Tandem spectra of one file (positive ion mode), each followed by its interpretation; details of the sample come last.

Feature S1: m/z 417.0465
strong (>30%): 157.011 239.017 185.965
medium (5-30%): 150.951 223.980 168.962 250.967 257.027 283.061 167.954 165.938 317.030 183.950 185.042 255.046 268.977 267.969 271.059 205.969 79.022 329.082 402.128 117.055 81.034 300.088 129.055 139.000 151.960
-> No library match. No confident formula. Fragments with one fitting formula: 129.055 C6H9O3+, 117.055 C5H9O3+, 81.034 C5H5O+. RT 107 s.

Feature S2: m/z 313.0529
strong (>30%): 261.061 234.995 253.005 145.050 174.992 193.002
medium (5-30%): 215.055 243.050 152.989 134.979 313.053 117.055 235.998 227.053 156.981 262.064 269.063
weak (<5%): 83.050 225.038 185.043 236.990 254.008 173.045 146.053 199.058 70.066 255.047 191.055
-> Best ion formula, uncertain: C11H14NaO9+. This ion alone may not settle the call. Some main peaks are unassigned, so the spectrum may be mixed. RT 110 s.

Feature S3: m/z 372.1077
strong (>30%): 269.081 [C16H13O4+] 295.060 [C17H11O5+ (C2H7NO2 lost)] 159.077
medium (5-30%): 117.055 [C5H9O3+] 195.949 296.064 313.070 70.066 [C4H8N+] 270.084 145.050 [C6H9O4+] 191.055 [C7H11O6+] 312.087 [C17H14NO5+ (C2H4O2 lost)] 101.060 [C5H9O2+] 166.087 [C9H12NO2+] 192.962 212.091 86.061 [C4H8NO+] 268.098 [C16H14NO3+] 372.110 [C19H18NO7+ precursor] 120.081 [C8H10N+] 160.080 210.973 100.076 [C5H10NO+] 153.055 [C8H9O3+] 103.040 [C4H7O3+] 164.069 151.073 86.097
-> Best ion formula, uncertain: C19H18NO7+. (p = 0.60). RT 116 s.

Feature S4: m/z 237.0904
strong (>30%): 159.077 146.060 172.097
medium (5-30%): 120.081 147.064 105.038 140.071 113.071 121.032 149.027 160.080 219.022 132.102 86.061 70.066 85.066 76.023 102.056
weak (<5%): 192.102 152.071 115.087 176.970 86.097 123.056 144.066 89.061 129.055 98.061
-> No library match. No confident formula. Fragments with one fitting formula: 159.077 C6H11N2O3+, 132.102 C6H14NO2+, 120.081 C8H10N+, 113.071 C5H9N2O+, 102.056 C4H8NO2+, 86.061 C4H8NO+, 85.066 C5H9O+. RT 115 s.

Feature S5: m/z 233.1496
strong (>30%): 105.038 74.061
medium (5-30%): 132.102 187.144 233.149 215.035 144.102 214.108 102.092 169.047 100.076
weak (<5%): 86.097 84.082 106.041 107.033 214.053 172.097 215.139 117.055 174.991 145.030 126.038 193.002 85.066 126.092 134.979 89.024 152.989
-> Likely formula C10H20N2O4 ([M+H]+, ion C10H21N2O4+). Some main peaks are unassigned, so the spectrum may be mixed. RT 112 s.

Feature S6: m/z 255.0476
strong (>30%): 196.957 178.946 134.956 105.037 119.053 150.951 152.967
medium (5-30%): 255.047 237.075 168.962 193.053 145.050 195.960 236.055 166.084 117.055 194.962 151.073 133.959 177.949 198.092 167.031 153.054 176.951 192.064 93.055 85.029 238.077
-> Best ion formula, uncertain: C9H12NaO7+. This ion alone may not settle the call. Some main peaks are unassigned, so the spectrum may be mixed. RT 105 s.

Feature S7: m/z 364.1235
strong (>30%): 145.050 [C6H9O4+] 132.066 [C5H10NO3+] 276.108 [C11H18NO7+ (C3H4O3 lost)] 258.097 [C11H16NO6+] 345.080 300.108 [C13H18NO7+ (CH2O2 + H2O lost)] 322.113 327.068 86.061 [C4H8NO+] 203.931 100.113 [C6H14N+] 215.055 [C9H11O6+] 174.076 [C7H12NO4+]
medium (5-30%): 287.007 346.117 88.040 [C3H6NO2+] 176.970 117.055 [C5H9O3+] 273.058 129.055 [C6H9O3+] 105.038 173.045 [C7H9O5+] 79.022 187.060 [C8H11O5+] 255.048 151.073 57.035 [C3H5O+] 208.994 [C5H5O9+]
-> Likely formula C14H21NO10 ([M+H]+, ion C14H22NO10+). (p = 0.77). RT 113 s.

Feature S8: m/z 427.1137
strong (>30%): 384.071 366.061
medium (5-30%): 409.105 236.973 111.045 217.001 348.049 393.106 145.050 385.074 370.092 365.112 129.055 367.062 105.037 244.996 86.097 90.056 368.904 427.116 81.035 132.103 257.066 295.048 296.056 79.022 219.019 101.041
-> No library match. Tentative formulas, best first: C21H19N2O8+ 0.86; C19H21F2N2O5S+ 0.08. The first would be C21H18N2O8 as [M+H]+. If C21H19N2O8+: fragments: 409.105 C21H17N2O7+, 384.071 C19H14NO8+, 370.092 C19H16NO7+, 366.061 C19H12NO7+, 296.056 C16H10NO5+, 257.066 C11H13O7+, 145.050 C6H9O4+, 129.055 C6H9O3+, 111.045 C6H7O2+, 90.056 C3H8NO2+, 81.035 C5H5O+. Mass differences fit H2O to 409.105. RT 105 s.

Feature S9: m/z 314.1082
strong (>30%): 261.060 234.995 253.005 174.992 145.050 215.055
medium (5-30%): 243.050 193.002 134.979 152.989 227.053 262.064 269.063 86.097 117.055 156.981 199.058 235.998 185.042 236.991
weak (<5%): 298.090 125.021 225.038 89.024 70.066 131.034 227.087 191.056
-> Best ion formula, uncertain: C10H20NO10+. This ion alone may not settle the call. RT 107 s.

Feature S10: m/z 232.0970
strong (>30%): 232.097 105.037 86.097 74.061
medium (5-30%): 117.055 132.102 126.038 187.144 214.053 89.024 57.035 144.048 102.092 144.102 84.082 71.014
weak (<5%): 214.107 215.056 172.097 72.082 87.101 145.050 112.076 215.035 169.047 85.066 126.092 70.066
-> Best ion formula, uncertain: C13H14NO3+. This ion alone may not settle the call. RT 114 s.

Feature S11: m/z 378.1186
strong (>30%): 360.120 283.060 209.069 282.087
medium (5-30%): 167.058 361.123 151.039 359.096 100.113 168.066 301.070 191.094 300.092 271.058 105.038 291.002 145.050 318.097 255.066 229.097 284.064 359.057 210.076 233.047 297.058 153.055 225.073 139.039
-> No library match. No confident formula. Fragments with one fitting formula: 139.039 C7H7O3+, 100.113 C6H14N+. RT 111 s.

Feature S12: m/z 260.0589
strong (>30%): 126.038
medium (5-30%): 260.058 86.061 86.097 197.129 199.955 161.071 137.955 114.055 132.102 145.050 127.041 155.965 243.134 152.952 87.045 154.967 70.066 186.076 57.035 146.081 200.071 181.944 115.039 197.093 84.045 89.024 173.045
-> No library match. Tentative formulas, best first: C10H14NO5S+ 0.46. Fragments with one fitting formula: 146.081 C6H12NO3+, 115.039 C5H7O3+, 114.055 C5H8NO2+, 89.024 C3H5O3+, 87.045 C4H7O2+, 86.097 C5H12N+, 86.061 C4H8NO+, 84.045 C4H6NO+. RT 116 s.

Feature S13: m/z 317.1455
strong (>30%): 159.077 [C6H11N2O3+]
medium (5-30%): 100.076 [C5H10NO+] 113.071 [C5H9N2O+] 160.080 245.063 241.012
weak (<5%): 301.053 70.066 [C4H8N+] 160.097 [C7H14NO3+] 115.087 180.984 86.097 242.081 315.108 159.007 142.087 259.108 114.055 151.073 241.098 162.974 301.117 158.027 213.017 73.066 86.061 129.055 244.065
-> Best ion formula, uncertain: C12H21N4O6+. (p = 0.77). RT 116 s.

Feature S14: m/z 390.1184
strong (>30%): 149.024 [C8H5O3+] 269.081 [C16H13O4+] 257.081 [C15H13O4+] 212.092 [C10H14NO4+]
medium (5-30%): 295.060 [C17H11O5+ (C2H9NO3 lost)] 170.081 [C8H12NO3+] 167.034 [C8H7O4+] 270.084 153.055 [C8H9O3+] 195.029 [C9H7O5+] 313.068 86.097 [C5H12N+] 286.108 [C16H16NO4+] 251.053 312.088 [C17H14NO5+ (C2H6O3 lost)] 177.019 [C9H5O4+] 71.087 [C5H11+] 258.084 180.066 [C9H10NO3+] 195.065 [C10H11O4+] 268.097 [C16H14NO3+] 151.073 72.082 [C4H10N+] 107.050 [C7H7O+] 159.077 311.091 208.061 [C10H10NO4+] 105.038
-> Best ion formula, uncertain: C19H20NO8+. (p = 0.63). RT 115 s.

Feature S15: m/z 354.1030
strong (>30%): 145.050 [C6H9O4+] 192.965
medium (5-30%): 215.055 [C9H11O6+] 187.061 [C8H11O5+] 191.055 [C7H11O6+] 277.006 230.980 129.055 [C6H9O3+] 319.103 176.970 233.015 [C4H9O11+] 301.056 [C12H13O9+ (2 H2O + NH3 lost)] 105.037 173.045 [C7H9O5+] 273.061 [C11H13O8+ (CH7NO3 lost)] 117.055 [C5H9O3+] 234.993 57.035 [C3H5O+] 202.986 335.244 337.187 319.066 [C12H15O10+ (H2O + NH3 lost)] 185.045 [C8H9O5+] 174.992 203.056 [C8H11O6+] 73.066 [C4H9O+] 99.045 [C5H7O2+] 193.002
-> Likely formula C12H16O11 ([M+NH4]+, ion C12H20NO11+). (p = 0.75). RT 112 s.

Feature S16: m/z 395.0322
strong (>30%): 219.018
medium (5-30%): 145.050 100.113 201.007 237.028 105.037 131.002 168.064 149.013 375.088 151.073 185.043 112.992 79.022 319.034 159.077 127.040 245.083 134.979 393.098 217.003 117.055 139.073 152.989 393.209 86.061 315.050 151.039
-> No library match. Tentative formulas, best first: C11H15N4O8S2+ 0.27. Fragments with one fitting formula: 159.077 C6H11N2O3+, 127.040 C6H7O3+, 117.055 C5H9O3+, 100.113 C6H14N+, 86.061 C4H8NO+. RT 105 s.

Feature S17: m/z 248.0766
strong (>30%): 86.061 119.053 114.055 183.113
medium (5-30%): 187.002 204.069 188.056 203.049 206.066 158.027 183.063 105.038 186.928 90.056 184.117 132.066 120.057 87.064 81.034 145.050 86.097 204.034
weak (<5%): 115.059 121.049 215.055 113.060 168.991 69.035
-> Best ion formula, uncertain: C9H14NO7+. Some main peaks are unassigned, so the spectrum may be mixed. RT 112 s.

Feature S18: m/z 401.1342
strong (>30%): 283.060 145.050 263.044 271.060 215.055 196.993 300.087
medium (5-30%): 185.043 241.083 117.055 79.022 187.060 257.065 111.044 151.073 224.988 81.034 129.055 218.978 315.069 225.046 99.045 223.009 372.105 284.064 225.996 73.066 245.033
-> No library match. No confident formula. Fragments with one fitting formula: 117.055 C5H9O3+, 111.044 C6H7O2+, 99.045 C5H7O2+, 81.034 C5H5O+, 73.066 C4H9O+. RT 110 s.

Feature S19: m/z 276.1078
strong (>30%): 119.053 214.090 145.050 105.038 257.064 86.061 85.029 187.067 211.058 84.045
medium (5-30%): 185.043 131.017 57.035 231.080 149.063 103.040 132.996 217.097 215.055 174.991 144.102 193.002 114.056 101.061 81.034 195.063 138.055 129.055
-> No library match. No confident formula. Mass differences fit C6H10O5 to 114.056. Fragments with one fitting formula: 144.102 C7H14NO2+, 129.055 C6H9O3+, 114.056 C5H8NO2+, 103.040 C4H7O3+, 101.061 C5H9O2+, 86.061 C4H8NO+, 85.029 C4H5O2+, 84.045 C4H6NO+, 81.034 C5H5O+. RT 106 s.

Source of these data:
Source: Fusarium fujikuroi
MS platform: Q Exactive
Medium: high-nitrogen ICI medium (60 mM NH4NO3)
Treatment: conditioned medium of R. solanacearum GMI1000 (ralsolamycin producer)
Material: culture extract
Title: Fusarium
Accession: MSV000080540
